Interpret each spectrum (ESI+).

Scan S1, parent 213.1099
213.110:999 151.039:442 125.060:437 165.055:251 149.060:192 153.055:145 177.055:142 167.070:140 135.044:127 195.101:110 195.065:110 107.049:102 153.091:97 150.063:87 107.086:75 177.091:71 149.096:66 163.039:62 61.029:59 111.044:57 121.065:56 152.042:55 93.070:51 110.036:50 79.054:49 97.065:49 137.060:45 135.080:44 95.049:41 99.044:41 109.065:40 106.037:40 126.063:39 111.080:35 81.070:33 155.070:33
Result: Tentative composition C9H18NaO4+. The call may need more than this one scan. Eluted at 56 s.

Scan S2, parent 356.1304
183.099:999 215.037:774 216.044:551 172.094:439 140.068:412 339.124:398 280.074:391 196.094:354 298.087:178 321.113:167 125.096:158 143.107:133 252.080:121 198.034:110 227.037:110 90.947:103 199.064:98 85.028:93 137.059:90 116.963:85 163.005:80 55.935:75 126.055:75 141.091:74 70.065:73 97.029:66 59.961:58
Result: Probably not a sample metabolite as such: iron adduct ion, FeC16H28O5+. This scan alone may not settle the call. Eluted at 56 s.

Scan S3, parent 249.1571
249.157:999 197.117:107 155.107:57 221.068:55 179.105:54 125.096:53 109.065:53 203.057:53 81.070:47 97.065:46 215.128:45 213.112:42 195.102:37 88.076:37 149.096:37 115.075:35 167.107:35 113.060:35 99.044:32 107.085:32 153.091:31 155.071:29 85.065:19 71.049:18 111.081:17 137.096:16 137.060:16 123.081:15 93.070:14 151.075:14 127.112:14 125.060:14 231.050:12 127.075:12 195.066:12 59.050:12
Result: Tentative composition C12H22N2NaO2+. This scan alone may not settle the call. Eluted at 55 s.
Peak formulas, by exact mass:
  m/z 59.050 C3H7O+ loss of C9H15N2NaO
  m/z 71.049 C4H7O+ loss of C8H15N2NaO
  m/z 81.070 C6H9+ loss of C6H13N2NaO2
  m/z 85.065 C5H9O+ loss of C7H13N2NaO
  m/z 88.076 C4H10NO+ loss of C8H12NNaO
  m/z 93.070 C7H9+ loss of C5H13N2NaO2
  m/z 97.065 C6H9O+ loss of C6H13N2NaO
  m/z 99.044 C5H7O2+ loss of C7H15N2Na
  m/z 107.085 C8H11+ loss of C4H11N2NaO2
  m/z 109.065 C7H9O+ loss of C5H13N2NaO
  m/z 111.081 C7H11O+ loss of C5H11N2NaO
  m/z 113.060 C6H9O2+ loss of C6H13N2Na
  m/z 115.075 C6H11O2+ loss of C6H11N2Na
  m/z 125.060 C7H9O2+ loss of C5H13N2Na
  m/z 127.075 C7H11O2+ loss of C5H11N2Na
  m/z 127.112 C8H15O+ loss of C4H7N2NaO
  m/z 137.060 C8H9O2+ loss of C4H13N2Na
  m/z 137.096 C9H13O+ loss of C3H9N2NaO
  m/z 149.096 C10H13O+ loss of C2H9N2NaO
  m/z 151.075 C9H11O2+ loss of C3H11N2Na
  m/z 153.091 C9H13O2+ loss of C3H9N2Na
  m/z 155.107 C9H15O2+ loss of C3H7N2Na
  m/z 167.107 C10H15O2+ loss of C2H7N2Na
  m/z 249.157 C12H22N2NaO2+ (precursor)

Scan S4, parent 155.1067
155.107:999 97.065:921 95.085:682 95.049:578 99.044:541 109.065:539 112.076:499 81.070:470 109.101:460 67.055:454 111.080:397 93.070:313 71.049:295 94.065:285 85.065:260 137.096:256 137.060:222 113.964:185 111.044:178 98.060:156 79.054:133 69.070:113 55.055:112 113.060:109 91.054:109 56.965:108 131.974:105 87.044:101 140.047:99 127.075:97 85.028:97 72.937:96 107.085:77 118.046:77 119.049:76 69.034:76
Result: C9H15O2+; most likely C9H14O2 as [M+H]+. No structure assigned. Eluted at 56 s.
Peak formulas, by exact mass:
  m/z 55.055 C4H7+ loss of C5H8O2
  m/z 67.055 C5H7+ loss of C4H8O2
  m/z 69.034 C4H5O+ loss of C5H10O
  m/z 69.070 C5H9+ loss of C4H6O2
  m/z 71.049 C4H7O+ loss of C5H8O
  m/z 79.054 C6H7+ loss of C3H8O2
  m/z 81.070 C6H9+ loss of C3H6O2
  m/z 85.028 C4H5O2+ loss of C5H10
  m/z 85.065 C5H9O+ loss of C4H6O
  m/z 87.044 C4H7O2+ loss of C5H8
  m/z 91.054 C7H7+ loss of C2H8O2
  m/z 93.070 C7H9+ loss of C2H6O2
  m/z 95.049 C6H7O+ loss of C3H8O
  m/z 95.085 C7H11+ loss of C2H4O2
  m/z 97.065 C6H9O+ loss of C3H6O
  m/z 99.044 C5H7O2+ loss of C4H8
  m/z 107.085 C8H11+ loss of CH4O2
  m/z 109.065 C7H9O+ loss of C2H6O
  m/z 109.101 C8H13+ loss of CH2O2
  m/z 111.044 C6H7O2+ loss of C3H8
  m/z 111.080 C7H11O+ loss of C2H4O
  m/z 113.060 C6H9O2+ loss of C3H6
  m/z 127.075 C7H11O2+ loss of C2H4
  m/z 137.096 C9H13O+ loss of H2O
  m/z 155.107 C9H15O2+ (precursor)

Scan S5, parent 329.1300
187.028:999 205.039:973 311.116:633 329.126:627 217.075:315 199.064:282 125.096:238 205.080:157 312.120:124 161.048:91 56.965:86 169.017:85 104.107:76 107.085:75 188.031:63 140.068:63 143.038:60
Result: Low-mass fragments fit 107.085 C8H11+, 104.107 C5H14NO+. Eluted at 54 s.

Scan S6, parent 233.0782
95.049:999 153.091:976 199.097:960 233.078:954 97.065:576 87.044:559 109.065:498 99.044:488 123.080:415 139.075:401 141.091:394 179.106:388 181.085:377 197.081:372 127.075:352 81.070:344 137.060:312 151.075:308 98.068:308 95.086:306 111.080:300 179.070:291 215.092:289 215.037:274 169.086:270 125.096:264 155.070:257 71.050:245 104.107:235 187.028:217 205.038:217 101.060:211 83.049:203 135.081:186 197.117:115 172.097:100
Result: Tentative composition C11H14NaO4+. This scan alone may not settle the call. Eluted at 56 s.
Peak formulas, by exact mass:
  m/z 71.050 C4H7O+ loss of C7H7NaO3
  m/z 81.070 C6H9+ loss of C5H5NaO4
  m/z 83.049 C5H7O+ loss of C6H7NaO3
  m/z 87.044 C4H7O2+ loss of C7H7NaO2
  m/z 95.049 C6H7O+ loss of C5H7NaO3
  m/z 95.086 C7H11+ loss of C4H3NaO4
  m/z 97.065 C6H9O+ loss of C5H5NaO3
  m/z 99.044 C5H7O2+ loss of C6H7NaO2
  m/z 101.060 C5H9O2+ loss of C6H5NaO2
  m/z 109.065 C7H9O+ loss of C4H5NaO3
  m/z 111.080 C7H11O+ loss of C4H3NaO3
  m/z 127.075 C7H11O2+ loss of C4H3NaO2
  m/z 137.060 C8H9O2+ loss of C3H5NaO2
  m/z 139.075 C8H11O2+ loss of C3H3NaO2
  m/z 141.091 C8H13O2+ loss of C3HNaO2
  m/z 151.075 C9H11O2+ loss of C2H3NaO2
  m/z 153.091 C9H13O2+ loss of C2HNaO2
  m/z 155.070 C8H11O3+ loss of C3H3NaO
  m/z 169.086 C9H13O3+ loss of C2HNaO
  m/z 179.070 C10H11O3+ loss of CH3NaO
  m/z 181.085 C10H13O3+ loss of CHNaO
  m/z 197.081 C10H13O4+ loss of CHNa
  m/z 233.078 C11H14NaO4+ (precursor)

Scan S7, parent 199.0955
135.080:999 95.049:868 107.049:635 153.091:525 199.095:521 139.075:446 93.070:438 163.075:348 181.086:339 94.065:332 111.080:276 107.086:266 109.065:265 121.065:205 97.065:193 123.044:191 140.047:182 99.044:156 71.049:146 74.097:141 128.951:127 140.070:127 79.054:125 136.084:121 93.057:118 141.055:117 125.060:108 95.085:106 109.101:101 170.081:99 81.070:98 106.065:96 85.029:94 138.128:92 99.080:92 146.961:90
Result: Precursor loses H2O to 181.086, 2 H2O to 163.075, CH2O2 to 153.091, C2H4O2 to 139.075. Low-mass fragments fit 141.055 C7H9O3+, 109.101 C8H13+, 107.086 C8H11+, 106.065 C7H8N+, 99.044 C5H7O2+, 95.085 C7H11+, 94.065 C6H8N+, 93.070 C7H9+, 85.029 C4H5O2+, 81.070 C6H9+, 79.054 C6H7+, 71.049 C4H7O+. Eluted at 62 s.

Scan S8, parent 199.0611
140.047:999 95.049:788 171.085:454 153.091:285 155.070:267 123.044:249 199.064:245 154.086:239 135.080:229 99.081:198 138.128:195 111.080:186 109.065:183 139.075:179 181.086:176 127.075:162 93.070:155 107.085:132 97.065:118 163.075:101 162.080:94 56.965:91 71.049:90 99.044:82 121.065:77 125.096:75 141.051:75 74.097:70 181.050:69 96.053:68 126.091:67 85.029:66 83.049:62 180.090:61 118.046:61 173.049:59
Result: C9H11O5+; most likely C9H10O5 as [M+H]+. No structure assigned. This scan alone may not settle the call. Eluted at 55 s.
Peak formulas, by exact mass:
  m/z 71.049 C4H7O+ loss of C5H4O4
  m/z 83.049 C5H7O+ loss of C4H4O4
  m/z 85.029 C4H5O2+ loss of C5H6O3
  m/z 93.070 C7H9+ loss of C2H2O5
  m/z 95.049 C6H7O+ loss of C3H4O4
  m/z 97.065 C6H9O+ loss of C3H2O4
  m/z 99.044 C5H7O2+ loss of C4H4O3
  m/z 99.081 C6H11O+ loss of C3O4
  m/z 109.065 C7H9O+ loss of C2H2O4
  m/z 111.080 C7H11O+ loss of C2O4
  m/z 121.065 C8H9O+ loss of CH2O4
  m/z 123.044 C7H7O2+ loss of C2H4O3
  m/z 127.075 C7H11O2+ loss of C2O3
  m/z 140.047 C7H8O3+•
  m/z 155.070 C8H11O3+ loss of CO2
  m/z 181.050 C9H9O4+ loss of H2O
Ranked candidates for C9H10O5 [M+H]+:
  Syringic acid, COc1cc(C(=O)O)cc(OC)c1O (0.24)
  3-Hydroxy-4,5-dimethoxybenzoic acid, COc1cc(C(=O)O)cc(O)c1OC (0.11)
  something else (0.65)

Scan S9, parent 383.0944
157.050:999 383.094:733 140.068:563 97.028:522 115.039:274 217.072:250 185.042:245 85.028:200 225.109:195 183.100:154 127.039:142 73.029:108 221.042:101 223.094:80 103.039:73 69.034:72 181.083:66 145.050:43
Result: C15H20NaO10+; most likely C15H20O10 as [M+Na]+. No structure assigned. Eluted at 58 s.
Peak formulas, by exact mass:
  m/z 69.034 C4H5O+
  m/z 73.029 C3H5O2+
  m/z 85.028 C4H5O2+
  m/z 97.028 C5H5O2+
  m/z 103.039 C4H7O3+
  m/z 115.039 C5H7O3+
  m/z 127.039 C6H7O3+
  m/z 145.050 C6H9O4+
  m/z 157.050 C7H9O4+
  m/z 181.083 C8H14NaO3+
  m/z 183.100 C8H16NaO3+ loss of C7H4O7
  m/z 185.042 C6H10NaO5+ loss of C9H10O5
  m/z 217.072 C9H13O6+ loss of C6H7NaO4
  m/z 221.042 C9H10NaO5+ loss of C6H10O5
  m/z 223.094 C10H16NaO4+ loss of C5H4O6
  m/z 383.094 C15H20NaO10+ (precursor)

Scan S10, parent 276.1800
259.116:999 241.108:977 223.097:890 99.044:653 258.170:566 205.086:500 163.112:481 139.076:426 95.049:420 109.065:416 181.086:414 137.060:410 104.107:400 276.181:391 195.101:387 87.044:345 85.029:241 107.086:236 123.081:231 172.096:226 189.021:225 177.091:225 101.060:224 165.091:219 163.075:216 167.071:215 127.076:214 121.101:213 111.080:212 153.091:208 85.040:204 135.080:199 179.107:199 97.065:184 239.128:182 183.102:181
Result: Ion formula C13H26NO5+; adduct and structure open. This ion alone may not settle the call. Eluted at 61 s.
Peak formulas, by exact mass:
  m/z 85.029 C4H5O2+ loss of C9H21NO3
  m/z 87.044 C4H7O2+ loss of C9H19NO3
  m/z 95.049 C6H7O+ loss of C7H19NO4
  m/z 97.065 C6H9O+ loss of C7H17NO4
  m/z 99.044 C5H7O2+ loss of C8H19NO3
  m/z 101.060 C5H9O2+ loss of C8H17NO3
  m/z 104.107 C5H14NO+ loss of C8H12O4
  m/z 107.086 C8H11+ loss of C5H15NO5
  m/z 109.065 C7H9O+ loss of C6H17NO4
  m/z 111.080 C7H11O+ loss of C6H15NO4
  m/z 127.076 C7H11O2+ loss of C6H15NO3
  m/z 137.060 C8H9O2+ loss of C5H17NO3
  m/z 139.076 C8H11O2+ loss of C5H15NO3
  m/z 163.075 C10H11O2+ loss of C3H15NO3
  m/z 163.112 C11H15O+ loss of C2H11NO4
  m/z 165.091 C10H13O2+ loss of C3H13NO3
  m/z 172.096 C8H14NO3+ loss of C5H12O2
  m/z 177.091 C11H13O2+ loss of C2H13NO3
  m/z 179.107 C11H15O2+ loss of C2H11NO3
  m/z 181.086 C10H13O3+ loss of C3H13NO2
  m/z 183.102 C10H15O3+ loss of C3H11NO2
  m/z 195.101 C11H15O3+ loss of C2H11NO2
  m/z 258.170 C13H24NO4+ loss of H2O
  m/z 276.181 C13H26NO5+ (precursor)

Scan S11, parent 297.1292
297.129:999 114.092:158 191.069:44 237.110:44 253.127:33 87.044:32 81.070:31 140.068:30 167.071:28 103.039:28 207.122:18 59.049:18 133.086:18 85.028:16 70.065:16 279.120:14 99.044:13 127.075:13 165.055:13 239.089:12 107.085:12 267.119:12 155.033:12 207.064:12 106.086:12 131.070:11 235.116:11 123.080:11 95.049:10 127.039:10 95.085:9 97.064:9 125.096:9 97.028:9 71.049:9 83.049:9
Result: Tentative formulas, best first: C10H21N2O8+, score 0.68. If right, neutral C10H20N2O8, [M+H]+. Assuming C10H21N2O8+: main product ions: 279.120 C10H19N2O7+, 267.119 C9H19N2O7+, 207.122 C9H19O5+, 167.071 C9H11O3+, 165.055 C9H9O3+, 155.033 C7H7O4+, 131.070 C6H11O3+, 127.075 C7H11O2+, 127.039 C6H7O3+, 114.092 C6H12NO+, 107.085 C8H11+, 106.086 C4H12NO2+, 103.039 C4H7O3+, 99.044 C5H7O2+, 97.064 C6H9O+, 97.028 C5H5O2+, 95.085 C7H11+, 95.049 C6H7O+, 87.044 C4H7O2+, 85.028 C4H5O2+, 83.049 C5H7O+, 81.070 C6H9+, 71.049 C4H7O+, 70.065 C4H8N+, 59.049 C3H7O+. Eluted at 62 s.

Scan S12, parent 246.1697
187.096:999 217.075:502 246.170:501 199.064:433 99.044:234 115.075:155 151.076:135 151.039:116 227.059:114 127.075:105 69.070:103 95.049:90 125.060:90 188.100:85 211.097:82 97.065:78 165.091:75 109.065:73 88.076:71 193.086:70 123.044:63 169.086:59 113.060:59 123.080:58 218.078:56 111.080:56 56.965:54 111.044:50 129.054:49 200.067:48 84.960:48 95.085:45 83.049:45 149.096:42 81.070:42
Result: C12H24NO4+; most likely C12H24NO4 as [M]+. No structure assigned. Eluted at 59 s.
Peak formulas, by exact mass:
  m/z 69.070 C5H9+ loss of C7H15NO4
  m/z 81.070 C6H9+ loss of C6H15NO4
  m/z 83.049 C5H7O+ loss of C7H17NO3
  m/z 88.076 C4H10NO+ loss of C8H14O3
  m/z 95.049 C6H7O+ loss of C6H17NO3
  m/z 95.085 C7H11+ loss of C5H13NO4
  m/z 97.065 C6H9O+ loss of C6H15NO3
  m/z 99.044 C5H7O2+ loss of C7H17NO2
  m/z 109.065 C7H9O+ loss of C5H15NO3
  m/z 111.044 C6H7O2+ loss of C6H17NO2
  m/z 111.080 C7H11O+ loss of C5H13NO3
  m/z 113.060 C6H9O2+ loss of C6H15NO2
  m/z 115.075 C6H11O2+ loss of C6H13NO2
  m/z 123.044 C7H7O2+ loss of C5H17NO2
  m/z 125.060 C7H9O2+ loss of C5H15NO2
  m/z 127.075 C7H11O2+ loss of C5H13NO2
  m/z 129.054 C6H9O3+ loss of C6H15NO
  m/z 149.096 C10H13O+ loss of C2H11NO3
  m/z 151.076 C9H11O2+ loss of C3H13NO2
  m/z 165.091 C10H13O2+ loss of C2H11NO2
  m/z 169.086 C9H13O3+ loss of C3H11NO
  m/z 187.096 C9H15O4+ loss of C3H9N
  m/z 246.170 C12H24NO4+ (precursor)
Ranked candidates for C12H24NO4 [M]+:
  2-(6-carboxyhexanoyloxy)ethyl-trimethylazanium, C[N+](C)(C)CCOC(=O)CCCCCC(=O)O (in silico) (0.12)
  something else (0.88)

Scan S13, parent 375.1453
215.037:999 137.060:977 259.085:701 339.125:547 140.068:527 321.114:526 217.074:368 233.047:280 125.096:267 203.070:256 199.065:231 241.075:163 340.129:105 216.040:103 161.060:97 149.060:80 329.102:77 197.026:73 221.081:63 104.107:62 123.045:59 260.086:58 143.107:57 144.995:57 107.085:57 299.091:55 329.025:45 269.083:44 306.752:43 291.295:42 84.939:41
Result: Precursor loses 2 H2O to 339.125, 3 H2O to 321.114. Low-mass fragments fit 143.107 C8H15O2+, 123.045 C7H7O2+, 107.085 C8H11+, 104.107 C5H14NO+. Tentative formulas, best first: C21H19N4O3+, score 0.31. Eluted at 55 s.

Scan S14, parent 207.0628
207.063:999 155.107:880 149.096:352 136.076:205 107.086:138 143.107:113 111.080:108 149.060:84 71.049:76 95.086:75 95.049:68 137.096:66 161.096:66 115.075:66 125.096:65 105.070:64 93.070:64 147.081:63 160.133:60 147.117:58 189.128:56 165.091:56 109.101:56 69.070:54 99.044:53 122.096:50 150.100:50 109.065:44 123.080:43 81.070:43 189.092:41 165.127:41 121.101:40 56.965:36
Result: Tentative composition C9H12NaO4+. Much of the strong signal is not assigned to this ion. Eluted at 58 s.

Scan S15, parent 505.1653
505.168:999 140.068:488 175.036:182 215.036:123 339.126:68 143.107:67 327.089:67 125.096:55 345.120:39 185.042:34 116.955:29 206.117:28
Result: Tentative composition C23H30NaO11+. This ion alone may not settle the call. Eluted at 55 s.

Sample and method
Source: Homo sapiens
MS platform: Q Exactive
Study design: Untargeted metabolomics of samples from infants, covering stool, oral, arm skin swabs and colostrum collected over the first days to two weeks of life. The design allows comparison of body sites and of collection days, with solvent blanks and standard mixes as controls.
Run details: extract: ethanol-water (9:1); material: oral cavity swab; method: C18 reverse phase, positive ESI, Q Exactive; time: day 6
Tags: SEED, untargeted metabolomics, fecal
Accession: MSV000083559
